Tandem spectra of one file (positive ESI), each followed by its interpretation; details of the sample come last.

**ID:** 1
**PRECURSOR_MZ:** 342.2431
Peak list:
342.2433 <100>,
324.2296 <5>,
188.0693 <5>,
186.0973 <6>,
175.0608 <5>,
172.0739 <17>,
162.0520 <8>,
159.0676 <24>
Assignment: The ion is C22H32NO2+. A better scan would help confirm this. tR 8.4 min.

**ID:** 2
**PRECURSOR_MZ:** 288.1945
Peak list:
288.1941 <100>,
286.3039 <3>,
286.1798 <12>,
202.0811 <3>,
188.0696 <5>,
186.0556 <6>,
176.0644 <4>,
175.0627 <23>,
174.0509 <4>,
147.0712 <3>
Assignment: The ion is C18H26NO2+. tR 9.3 min.

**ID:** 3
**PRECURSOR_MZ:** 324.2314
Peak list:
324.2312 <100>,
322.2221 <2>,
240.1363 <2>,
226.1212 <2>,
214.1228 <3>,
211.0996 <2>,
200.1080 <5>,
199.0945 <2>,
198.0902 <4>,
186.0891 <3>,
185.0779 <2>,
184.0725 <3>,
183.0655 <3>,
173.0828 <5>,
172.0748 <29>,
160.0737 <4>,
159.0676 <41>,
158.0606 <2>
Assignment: Ion formula probably C22H30NO+. (p = 0.67). tR 7.9 min.
Annotated peaks: 158.0606: C10H8NO+ (loss of C12H22); 159.0676: C10H9NO+•; 172.0748: C11H10NO+ (loss of C11H20); 173.0828: C11H11NO+•; 198.0902: C13H12NO+ (loss of C9H18); 200.1080: C13H14NO+ (loss of C9H16); 214.1228: C14H16NO+ (loss of C8H14); 226.1212: C15H16NO+ (loss of C7H14); 240.1363: C16H18NO+ (loss of C6H12); 324.2312: precursor

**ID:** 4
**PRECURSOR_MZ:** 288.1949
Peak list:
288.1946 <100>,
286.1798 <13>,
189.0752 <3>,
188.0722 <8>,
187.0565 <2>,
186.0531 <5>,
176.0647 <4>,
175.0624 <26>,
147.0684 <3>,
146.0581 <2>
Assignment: The ion is C18H26NO2+. tR 8.8 min.

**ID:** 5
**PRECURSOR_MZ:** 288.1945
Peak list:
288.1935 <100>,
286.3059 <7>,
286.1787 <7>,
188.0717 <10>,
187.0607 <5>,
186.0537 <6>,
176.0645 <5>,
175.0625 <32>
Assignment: The ion is C18H26NO2+. A better scan would help confirm this. tR 9.9 min.

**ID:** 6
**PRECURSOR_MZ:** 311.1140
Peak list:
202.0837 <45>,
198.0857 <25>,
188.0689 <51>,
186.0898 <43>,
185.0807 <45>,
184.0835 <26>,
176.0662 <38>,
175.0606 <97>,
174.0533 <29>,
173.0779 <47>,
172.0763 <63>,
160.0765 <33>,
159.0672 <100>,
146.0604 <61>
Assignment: Formula candidates: C16H15N4O3+ (94% of fragment height). The first would be C16H14N4O3 as [M+H]+. If C16H15N4O3+: assigned ions: 185.0807 C10H9N4+, 175.0606 C8H7N4O+, 172.0763 C11H10NO+, 160.0765 C10H10NO+, 146.0604 C9H8NO+. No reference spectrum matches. tR 8.2 min.

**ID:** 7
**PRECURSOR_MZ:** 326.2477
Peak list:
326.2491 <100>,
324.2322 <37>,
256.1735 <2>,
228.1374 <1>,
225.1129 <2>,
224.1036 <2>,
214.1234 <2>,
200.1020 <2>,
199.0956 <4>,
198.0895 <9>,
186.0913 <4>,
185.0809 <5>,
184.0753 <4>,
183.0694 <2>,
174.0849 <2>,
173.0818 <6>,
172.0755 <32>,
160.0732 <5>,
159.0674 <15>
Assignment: C22H32NO+; most likely C22H31NO as [M+H]+. No structure assigned. (p = 0.95). tR 8.4 min.
Possible structures for C22H31NO [M+H]+ (probability): 2-[(E)-tridec-4-enyl]-1H-quinolin-4-one, CCCCCCCCC=CCCCc1cc(=O)c2ccccc2[nH]1 (30%); other (70%)
Annotated peaks: 159.0674: C10H9NO+•; 172.0755: C11H10NO+ (loss of C11H22); 184.0753: C12H10NO+ (loss of C10H22); 186.0913: C12H12NO+ (loss of C10H20); 198.0895: C13H12NO+ (loss of C9H20); 214.1234: C14H16NO+ (loss of C8H16); 228.1374: C15H18NO+ (loss of C7H14); 326.2491: precursor

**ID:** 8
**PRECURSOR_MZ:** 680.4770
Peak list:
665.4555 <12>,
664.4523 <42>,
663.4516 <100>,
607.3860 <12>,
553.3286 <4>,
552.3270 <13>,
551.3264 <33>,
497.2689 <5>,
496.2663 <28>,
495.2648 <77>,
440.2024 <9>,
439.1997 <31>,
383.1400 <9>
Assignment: Ion formula probably C42H67NO4P+. (p = 0.86). tR 12.4 min.
Annotated peaks: 383.1400: C22H24O4P+; 439.1997: C26H32O4P+; 495.2648: C30H40O4P+ (loss of C12H27N); 551.3264: C34H48O4P+ (loss of C8H19N); 607.3860: C38H56O4P+ (loss of C4H11N); 663.4516: C42H64O4P+ (loss of NH3)

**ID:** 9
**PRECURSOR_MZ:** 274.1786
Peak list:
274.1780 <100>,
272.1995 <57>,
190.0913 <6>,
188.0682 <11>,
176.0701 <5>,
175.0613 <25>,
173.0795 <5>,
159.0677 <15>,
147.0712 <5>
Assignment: The ion is C17H24NO2+. A better scan would help confirm this. tR 7.7 min.

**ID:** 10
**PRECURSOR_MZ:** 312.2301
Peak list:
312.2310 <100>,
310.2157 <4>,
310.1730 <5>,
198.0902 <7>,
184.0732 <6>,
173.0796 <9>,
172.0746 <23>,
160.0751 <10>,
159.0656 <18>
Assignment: C21H30NO+; most likely C21H29NO as [M+H]+. No structure assigned. tR 8.0 min.

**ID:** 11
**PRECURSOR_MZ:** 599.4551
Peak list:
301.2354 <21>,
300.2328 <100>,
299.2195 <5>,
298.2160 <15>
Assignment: Ion formula probably C40H59N2O2+. (p = 0.78). tR 8.1 min.
Annotated peaks: 298.2160: C20H28NO+; 300.2328: C20H30NO+

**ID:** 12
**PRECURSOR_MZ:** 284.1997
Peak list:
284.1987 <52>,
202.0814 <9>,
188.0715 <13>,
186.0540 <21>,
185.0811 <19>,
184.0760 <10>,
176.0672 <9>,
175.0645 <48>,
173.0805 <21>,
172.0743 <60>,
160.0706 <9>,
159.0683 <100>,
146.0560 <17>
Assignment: The ion is C19H26NO+. A better scan would help confirm this. (p = 0.93). tR 7.8 min.
Possible structures for C19H25NO [M+H]+ (probability): CCCCCCCCC=Cc1cc(=O)c2ccccc2[nH]1 (in silico) (13%); other (87%)
Annotated peaks: 159.0683: C10H9NO+•; 172.0743: C11H10NO+ (loss of C8H16); 184.0760: C12H10NO+ (loss of C7H16); 284.1987: precursor

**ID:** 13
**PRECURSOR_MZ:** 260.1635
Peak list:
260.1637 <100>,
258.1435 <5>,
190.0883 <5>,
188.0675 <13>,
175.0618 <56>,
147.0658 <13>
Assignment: Ion formula probably C16H22NO2+. A better scan would help confirm this. (p = 0.69). tR 9.1 min.
Possible structures for C16H21NO2 [M+H]+ (probability): 2-heptyl-3-hydroxy-4(1H)-Quinolone, CCCCCCCc1nc2ccccc2c(O)c1O (12%); other (88%)
Annotated peaks: 175.0618: C10H9NO2+•; 260.1637: precursor

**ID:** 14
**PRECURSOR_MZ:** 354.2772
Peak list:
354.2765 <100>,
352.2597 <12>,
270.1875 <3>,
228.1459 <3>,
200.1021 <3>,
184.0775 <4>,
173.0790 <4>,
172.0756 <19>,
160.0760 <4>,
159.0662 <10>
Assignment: Ion formula probably C24H36NO+. A better scan would help confirm this. tR 9.3 min.

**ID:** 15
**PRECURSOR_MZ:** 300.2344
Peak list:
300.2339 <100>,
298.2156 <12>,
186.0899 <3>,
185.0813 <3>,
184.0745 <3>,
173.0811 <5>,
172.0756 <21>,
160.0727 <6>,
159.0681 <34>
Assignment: [M+H]+ of C20H29NO; a weak lead is 2-Undecyl-4(1H)-quinolinone, CCCCCCCCCCCc1cc(=O)c2ccccc2[nH]1 or something close to it. (p = 0.68). tR 8.2 min.
Possible structures for C20H29NO [M+H]+ (probability): 2-Undecyl-4(1H)-quinolinone, CCCCCCCCCCCc1cc(=O)c2ccccc2[nH]1 (68%); other (32%)
Annotated peaks: 159.0681: C10H9NO+•; 172.0756: C11H10NO+ (loss of C9H20); 186.0899: C12H12NO+ (loss of C8H18); 300.2339: precursor

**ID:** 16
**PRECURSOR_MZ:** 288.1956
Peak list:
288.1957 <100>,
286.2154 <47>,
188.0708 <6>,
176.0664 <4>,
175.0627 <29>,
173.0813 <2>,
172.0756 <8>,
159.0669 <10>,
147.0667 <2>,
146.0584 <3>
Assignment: The ion is C18H26NO2+. (p = 1.00). tR 7.7 min.
Annotated peaks: 159.0669: C10H9NO+•; 172.0756: C11H10NO+ (loss of C7H16O); 175.0627: C10H9NO2+•; 188.0708: C11H10NO2+ (loss of C7H16); 288.1957: precursor

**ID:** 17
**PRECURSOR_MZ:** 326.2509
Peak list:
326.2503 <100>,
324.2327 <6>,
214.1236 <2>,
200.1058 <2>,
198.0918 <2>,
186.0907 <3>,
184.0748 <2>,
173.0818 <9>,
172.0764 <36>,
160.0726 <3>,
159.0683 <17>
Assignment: Formula candidates: C19H36NOS+ (44% of fragment height). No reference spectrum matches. tR 8.4 min.

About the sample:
The study covers: Pseudomonas, Stenotrophomonas, Achromobacter
MS platform: maXis
Study design: Microbial isolates from cystic fibrosis lungs (Pseudomonas, Stenotrophomonas, Achromobacter) were profiled by LC-MS. Runs include cultures on different media, with no defined treatment comparison.
Material: bacterial culture
Health: cystic fibrosis lung isolate
Dataset: MicrobialIsolates CFlungs
